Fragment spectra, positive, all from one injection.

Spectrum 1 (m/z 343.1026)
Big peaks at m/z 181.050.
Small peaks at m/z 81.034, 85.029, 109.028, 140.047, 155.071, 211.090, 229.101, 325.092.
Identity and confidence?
Tentatively COc1cc(C(=O)OCC2OC(O)C(O)C(O)C2O)cc(OC)c1O or a related isomer (C15H20O10, [M+H-H2O]+). Likely class: Tannins. (p = 0.58). RT = 186 s.
Fragment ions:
325.092 = C15H17O8+ loss of H2O
181.050 = C9H9O4+
155.071 = C8H11O3+
109.028 = C6H5O2+
85.029 = C4H5O2+
81.034 = C5H5O+
Candidates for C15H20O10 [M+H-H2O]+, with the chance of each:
58% COc1cc(C(=O)OCC2OC(O)C(O)C(O)C2O)cc(OC)c1O
5% Benzoic acid + 1O, 2MeO, O-Hex, COc1cc(C(=O)OC2OC(CO)C(O)C(O)C2O)cc(OC)c1O
37% not listed

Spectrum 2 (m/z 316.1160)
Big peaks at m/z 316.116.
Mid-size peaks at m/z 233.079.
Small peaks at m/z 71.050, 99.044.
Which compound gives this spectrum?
Candidate ion formulas, none certain: C10H23NO8P+, score 0.73; C15H19NNaO5+, score 0.10. Under C10H23NO8P+: main product ions: 233.079 C6H18O7P+, 99.044 C5H7O2+, 71.050 C4H7O+. RT = 198 s

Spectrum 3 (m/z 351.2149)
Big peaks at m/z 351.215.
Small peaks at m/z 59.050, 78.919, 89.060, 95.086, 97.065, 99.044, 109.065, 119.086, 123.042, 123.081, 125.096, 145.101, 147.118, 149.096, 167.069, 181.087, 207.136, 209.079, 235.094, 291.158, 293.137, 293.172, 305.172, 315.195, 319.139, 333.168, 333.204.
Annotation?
Ion C18H32NaO5+, likely [M+Na]+ of C18H32O5; structure open. (p = 0.89). RT = 187 s.
Fragment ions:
351.215 = C18H32NaO5+ precursor
333.204 = C18H30NaO4+ loss of H2O
305.172 = C16H26NaO4+ loss of C2H6O
293.172 = C15H26NaO4+ loss of C3H6O
293.137 = C14H22NaO5+ loss of C4H10
291.158 = C15H24NaO4+ loss of C3H8O
235.094 = C11H16NaO4+
209.079 = C9H14NaO4+
207.136 = C11H20NaO2+
167.069 = C7H12NaO3+
149.096 = C10H13O+
147.118 = C11H15+
145.101 = C11H13+
125.096 = C8H13O+
123.081 = C8H11O+
123.042 = C5H8NaO2+
119.086 = C9H11+
109.065 = C7H9O+
99.044 = C5H7O2+
97.065 = C6H9O+
95.086 = C7H11+
59.050 = C3H7O+

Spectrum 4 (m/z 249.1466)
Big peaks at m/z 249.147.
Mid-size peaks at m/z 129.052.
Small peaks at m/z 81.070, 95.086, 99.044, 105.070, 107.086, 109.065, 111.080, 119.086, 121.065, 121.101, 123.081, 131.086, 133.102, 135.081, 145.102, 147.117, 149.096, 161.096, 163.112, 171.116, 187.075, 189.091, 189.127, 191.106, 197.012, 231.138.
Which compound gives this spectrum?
Small ions: 171.116 C13H15+, 163.112 C11H15O+, 123.081 C8H11O+, 121.101 C9H13+, 119.086 C9H11+, 111.080 C7H11O+, 109.065 C7H9O+, 107.086 C8H11+, 95.086 C7H11+, 81.070 C6H9+. RT = 195 s

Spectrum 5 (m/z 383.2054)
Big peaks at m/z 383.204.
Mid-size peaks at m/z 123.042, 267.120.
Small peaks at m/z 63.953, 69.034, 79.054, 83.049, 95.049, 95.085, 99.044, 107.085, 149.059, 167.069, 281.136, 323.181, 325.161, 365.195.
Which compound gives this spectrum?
Ion formula probably C18H32NaO7+. This scan alone may not settle the call. (p = 0.78). RT = 194 s.
Fragment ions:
383.204 = C18H32NaO7+ precursor
365.195 = C18H30NaO6+ loss of H2O
281.136 = C13H22NaO5+
267.120 = C12H20NaO5+
149.059 = C9H9O2+
123.042 = C5H8NaO2+
107.085 = C8H11+
99.044 = C5H7O2+
95.085 = C7H11+
95.049 = C6H7O+
83.049 = C5H7O+
79.054 = C6H7+
69.034 = C4H5O+
Candidates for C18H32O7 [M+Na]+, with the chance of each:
40% Tributyl citrate, CCCCOC(=O)CC(O)(CC(=O)OCCCC)C(=O)OCCCC
60% not listed

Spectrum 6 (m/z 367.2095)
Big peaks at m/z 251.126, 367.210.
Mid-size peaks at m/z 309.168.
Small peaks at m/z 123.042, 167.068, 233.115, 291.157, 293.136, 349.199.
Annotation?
Ion C18H32NaO6+, likely [M+Na]+ of C18H32O6; structure open. (p = 0.88). RT = 189 s.
Fragment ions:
367.210 = C18H32NaO6+ precursor
349.199 = C18H30NaO5+ loss of H2O
309.168 = C15H26NaO5+ loss of C3H6O
293.136 = C14H22NaO5+ loss of C4H10O
291.157 = C15H24NaO4+ loss of C3H8O2
251.126 = C12H20NaO4+
233.115 = C12H18NaO3+
167.068 = C7H12NaO3+
123.042 = C5H8NaO2+

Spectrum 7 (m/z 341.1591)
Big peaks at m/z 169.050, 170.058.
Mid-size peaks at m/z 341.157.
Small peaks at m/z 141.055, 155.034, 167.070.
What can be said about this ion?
Ion formula probably C17H25O7+. Another ion of the same compound would help confirm this. (p = 0.68). RT = 182 s.
Fragment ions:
341.157 = C17H25O7+ precursor
170.058 = C8H10O4+•
169.050 = C8H9O4+
167.070 = C9H11O3+
155.034 = C7H7O4+
141.055 = C7H9O3+

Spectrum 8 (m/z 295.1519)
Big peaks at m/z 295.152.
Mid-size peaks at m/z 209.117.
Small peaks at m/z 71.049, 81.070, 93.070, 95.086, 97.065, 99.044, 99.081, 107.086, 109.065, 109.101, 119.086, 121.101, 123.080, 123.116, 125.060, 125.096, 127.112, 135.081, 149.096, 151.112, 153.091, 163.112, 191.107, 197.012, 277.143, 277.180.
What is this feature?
Ion formula probably C14H24NaO5+. This spectrum alone may not be enough to confirm it. (p = 0.67). RT = 195 s.
Fragment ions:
295.152 = C14H24NaO5+ precursor
209.117 = C12H17O3+ loss of C2H7NaO2
191.107 = C12H15O2+
163.112 = C11H15O+
153.091 = C9H13O2+
151.112 = C10H15O+
149.096 = C10H13O+
135.081 = C9H11O+
127.112 = C8H15O+
125.096 = C8H13O+
125.060 = C7H9O2+
123.116 = C9H15+
123.080 = C8H11O+
121.101 = C9H13+
119.086 = C9H11+
109.101 = C8H13+
109.065 = C7H9O+
107.086 = C8H11+
99.081 = C6H11O+
99.044 = C5H7O2+
97.065 = C6H9O+
95.086 = C7H11+
93.070 = C7H9+
81.070 = C6H9+
71.049 = C4H7O+

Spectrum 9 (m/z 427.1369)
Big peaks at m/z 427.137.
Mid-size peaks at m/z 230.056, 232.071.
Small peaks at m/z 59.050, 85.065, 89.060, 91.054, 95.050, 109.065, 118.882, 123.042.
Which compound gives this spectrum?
Ion formula probably C21H24NaO8+. (p = 0.65). RT = 193 s.
Fragment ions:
427.137 = C21H24NaO8+ precursor
232.071 = C11H13NaO4+•
230.056 = C11H11NaO4+•
123.042 = C5H8NaO2+
109.065 = C7H9O+
95.050 = C6H7O+
91.054 = C7H7+
89.060 = C4H9O2+
85.065 = C5H9O+
59.050 = C3H7O+
Candidates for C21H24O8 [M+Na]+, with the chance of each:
11% armaosigenin, COc1cc(C(O)C(CO)Oc2c(OC)cc(C=CC=O)cc2OC)ccc1O
89% not listed

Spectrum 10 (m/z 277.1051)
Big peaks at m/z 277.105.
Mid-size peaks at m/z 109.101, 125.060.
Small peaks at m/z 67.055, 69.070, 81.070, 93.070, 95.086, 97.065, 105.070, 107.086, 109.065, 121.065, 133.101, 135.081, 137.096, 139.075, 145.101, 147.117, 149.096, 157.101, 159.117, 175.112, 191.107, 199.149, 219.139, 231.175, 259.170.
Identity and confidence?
Ion C13H18NaO5+, likely [M+Na]+ of C13H18O5; structure open. (p = 0.81). RT = 190 s.
Fragment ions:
277.105 = C13H18NaO5+ precursor
191.107 = C12H15O2+ loss of CH3NaO3
175.112 = C12H15O+
159.117 = C12H15+
157.101 = C12H13+
149.096 = C10H13O+
147.117 = C11H15+
145.101 = C11H13+
139.075 = C8H11O2+
137.096 = C9H13O+
135.081 = C9H11O+
133.101 = C10H13+
125.060 = C7H9O2+
121.065 = C8H9O+
109.101 = C8H13+
109.065 = C7H9O+
107.086 = C8H11+
105.070 = C8H9+
97.065 = C6H9O+
95.086 = C7H11+
93.070 = C7H9+
81.070 = C6H9+
69.070 = C5H9+
67.055 = C5H7+

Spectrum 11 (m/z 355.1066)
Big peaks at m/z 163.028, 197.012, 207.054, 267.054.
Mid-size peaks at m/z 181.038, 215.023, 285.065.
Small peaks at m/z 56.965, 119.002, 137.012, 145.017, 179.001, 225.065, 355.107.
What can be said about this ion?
Reads as metal adduct ion. (p = 0.88). RT = 185 s

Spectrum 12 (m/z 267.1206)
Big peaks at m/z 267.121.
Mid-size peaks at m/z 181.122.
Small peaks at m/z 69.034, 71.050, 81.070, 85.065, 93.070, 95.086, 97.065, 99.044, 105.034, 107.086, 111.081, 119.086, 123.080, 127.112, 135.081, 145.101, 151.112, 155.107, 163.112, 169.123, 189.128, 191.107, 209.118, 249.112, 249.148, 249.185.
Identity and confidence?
Ion C12H20NaO5+, likely [M+Na]+ of C12H20O5; structure open. This scan alone may not settle the call. (p = 0.81). RT = 182 s.
Fragment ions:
267.121 = C12H20NaO5+ precursor
209.118 = C12H17O3+ loss of H3NaO2
191.107 = C12H15O2+ loss of H5NaO3
181.122 = C11H17O2+ loss of CH3NaO3
169.123 = C10H17O2+ loss of C2H3NaO3
163.112 = C11H15O+
155.107 = C9H15O2+
151.112 = C10H15O+
145.101 = C11H13+
135.081 = C9H11O+
127.112 = C8H15O+
123.080 = C8H11O+
119.086 = C9H11+
111.081 = C7H11O+
107.086 = C8H11+
105.034 = C7H5O+
99.044 = C5H7O2+
97.065 = C6H9O+
95.086 = C7H11+
93.070 = C7H9+
85.065 = C5H9O+
81.070 = C6H9+
71.050 = C4H7O+
69.034 = C4H5O+

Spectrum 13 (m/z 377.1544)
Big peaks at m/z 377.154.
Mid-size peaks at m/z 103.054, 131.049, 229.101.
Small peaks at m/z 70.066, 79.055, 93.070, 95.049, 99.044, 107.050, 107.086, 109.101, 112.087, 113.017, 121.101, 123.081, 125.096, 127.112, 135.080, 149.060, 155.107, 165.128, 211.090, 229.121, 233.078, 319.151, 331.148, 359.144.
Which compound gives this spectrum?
Precursor loses H2O to 359.144. Small ions: 165.128 C11H17O+, 155.107 C9H15O2+, 135.080 C9H11O+, 127.112 C8H15O+, 125.096 C8H13O+, 123.081 C8H11O+, 121.101 C9H13+, 112.087 C5H10N3+, 109.101 C8H13+, 107.086 C8H11+, 107.050 C7H7O+, 103.054 C8H7+, 99.044 C5H7O2+, 95.049 C6H7O+, 93.070 C7H9+, 79.055 C6H7+, 70.066 C4H8N+. Candidate ion formulas, none certain: C19H25N2O4S+, score 0.24. RT = 190 s

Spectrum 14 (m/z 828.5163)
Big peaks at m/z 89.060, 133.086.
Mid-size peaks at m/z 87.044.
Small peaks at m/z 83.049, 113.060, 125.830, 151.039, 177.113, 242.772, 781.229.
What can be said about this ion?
[M+NH4]+ of C36H74O19; best candidate, uncertain: OCCOCCOCCOCCOCCOCCOCCOCCOCCOCCOCCOCCOCCOCCOCCOCCOCCOCCO. Likely class: Organooxygen compounds. (p = 0.69). RT = 184 s.
Fragment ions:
177.113 = C8H17O4+
151.039 = C8H7O3+
133.086 = C6H13O3+
113.060 = C6H9O2+
89.060 = C4H9O2+
87.044 = C4H7O2+
83.049 = C5H7O+
Candidates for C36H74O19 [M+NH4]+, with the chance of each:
69% OCCOCCOCCOCCOCCOCCOCCOCCOCCOCCOCCOCCOCCOCCOCCOCCOCCOCCO
31% not listed

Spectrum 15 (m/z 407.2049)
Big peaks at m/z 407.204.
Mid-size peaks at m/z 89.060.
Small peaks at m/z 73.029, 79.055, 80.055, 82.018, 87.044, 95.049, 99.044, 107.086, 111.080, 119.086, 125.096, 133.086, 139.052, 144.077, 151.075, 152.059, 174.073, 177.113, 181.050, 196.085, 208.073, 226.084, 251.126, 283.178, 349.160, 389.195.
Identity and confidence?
Ion formula probably C20H32NaO7+. (p = 0.53). RT = 197 s.
Fragment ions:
407.204 = C20H32NaO7+ precursor
389.195 = C20H30NaO6+ loss of H2O
251.126 = C12H20NaO4+
208.073 = C11H12O4+•
181.050 = C9H9O4+
177.113 = C8H17O4+
151.075 = C9H11O2+
133.086 = C6H13O3+
125.096 = C8H13O+
119.086 = C9H11+
111.080 = C7H11O+
107.086 = C8H11+
99.044 = C5H7O2+
95.049 = C6H7O+
89.060 = C4H9O2+
87.044 = C4H7O2+
79.055 = C6H7+
73.029 = C3H5O2+

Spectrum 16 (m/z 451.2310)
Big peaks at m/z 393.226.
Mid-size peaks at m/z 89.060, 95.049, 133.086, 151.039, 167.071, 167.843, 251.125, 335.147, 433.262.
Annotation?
Ion formula probably C22H36NaO8+. This scan alone may not settle the call. (p = 0.74). RT = 191 s.
Fragment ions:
393.226 = C20H34NaO6+ loss of C2H2O2
335.147 = C16H24NaO6+
251.125 = C12H20NaO4+
167.071 = C9H11O3+
151.039 = C8H7O3+
133.086 = C6H13O3+
95.049 = C6H7O+
89.060 = C4H9O2+

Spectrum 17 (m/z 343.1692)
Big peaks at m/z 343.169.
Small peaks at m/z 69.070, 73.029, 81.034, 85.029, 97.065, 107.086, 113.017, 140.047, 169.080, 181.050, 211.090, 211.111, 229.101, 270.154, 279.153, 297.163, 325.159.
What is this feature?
Ion formula probably C16H27N2O4S+. (p = 0.61). RT = 188 s.
Fragment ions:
343.169 = C16H27N2O4S+ precursor
325.159 = C16H25N2O3S+ loss of H2O
297.163 = C15H25N2O2S+ loss of CH2O2
279.153 = C15H23N2OS+ loss of CH2O2 + H2O
229.101 = C10H17N2O2S+
211.111 = C7H19N2O3S+
211.090 = C10H15N2OS+
181.050 = C9H9O4+
169.080 = C8H13N2S+
113.017 = C4H5N2S+
107.086 = C8H11+
97.065 = C6H9O+
85.029 = C4H5O2+
81.034 = C5H5O+
73.029 = C3H5O2+
69.070 = C5H9+

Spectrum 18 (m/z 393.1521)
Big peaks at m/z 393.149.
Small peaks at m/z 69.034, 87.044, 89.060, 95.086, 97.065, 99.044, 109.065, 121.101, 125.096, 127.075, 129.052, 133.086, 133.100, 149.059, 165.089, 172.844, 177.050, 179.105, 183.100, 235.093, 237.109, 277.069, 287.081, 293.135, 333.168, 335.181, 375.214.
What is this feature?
Small ions: 125.096 C8H13O+, 121.101 C9H13+, 109.065 C7H9O+, 99.044 C5H7O2+, 97.065 C6H9O+, 95.086 C7H11+, 89.060 C4H9O2+, 87.044 C4H7O2+, 69.034 C4H5O+. RT = 193 s

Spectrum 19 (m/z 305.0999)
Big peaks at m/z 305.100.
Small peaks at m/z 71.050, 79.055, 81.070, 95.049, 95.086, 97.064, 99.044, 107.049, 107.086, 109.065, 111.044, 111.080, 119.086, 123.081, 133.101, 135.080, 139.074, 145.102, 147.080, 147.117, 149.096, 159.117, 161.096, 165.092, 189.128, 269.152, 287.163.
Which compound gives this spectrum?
Ion formula probably C14H18NaO6+. This scan alone may not settle the call. (p = 0.79). RT = 197 s.
Fragment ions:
305.100 = C14H18NaO6+ precursor
165.092 = C10H13O2+
161.096 = C11H13O+
159.117 = C12H15+
149.096 = C10H13O+
147.117 = C11H15+
147.080 = C10H11O+
145.102 = C11H13+
139.074 = C6H12NaO2+
135.080 = C9H11O+
133.101 = C10H13+
123.081 = C8H11O+
119.086 = C9H11+
111.080 = C7H11O+
111.044 = C6H7O2+
109.065 = C7H9O+
107.086 = C8H11+
107.049 = C7H7O+
99.044 = C5H7O2+
97.064 = C6H9O+
95.086 = C7H11+
95.049 = C6H7O+
81.070 = C6H9+
79.055 = C6H7+
71.050 = C4H7O+
Candidates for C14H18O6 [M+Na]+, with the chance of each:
22% diethyl 2,5-dioxobicyclo[2.2.2]octane-1,4-dicarboxylate, CCOC(=O)C12CCC(C(=O)OCC)(CC1=O)C(=O)C2
78% not listed

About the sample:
Sample origin: Homo sapiens
MS platform: Q Exactive
Study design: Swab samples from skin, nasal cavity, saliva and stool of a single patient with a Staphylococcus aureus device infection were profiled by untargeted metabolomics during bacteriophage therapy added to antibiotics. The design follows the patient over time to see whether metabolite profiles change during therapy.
Material: skin swab
Time: day 18
Clinical group: Staphylococcus aureus device infection
Method: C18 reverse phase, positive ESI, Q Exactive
Treatment: bacteriophage therapy with antibiotics
Extract: ethanol-water (1:1)
Project: Bacteriophage
Tags: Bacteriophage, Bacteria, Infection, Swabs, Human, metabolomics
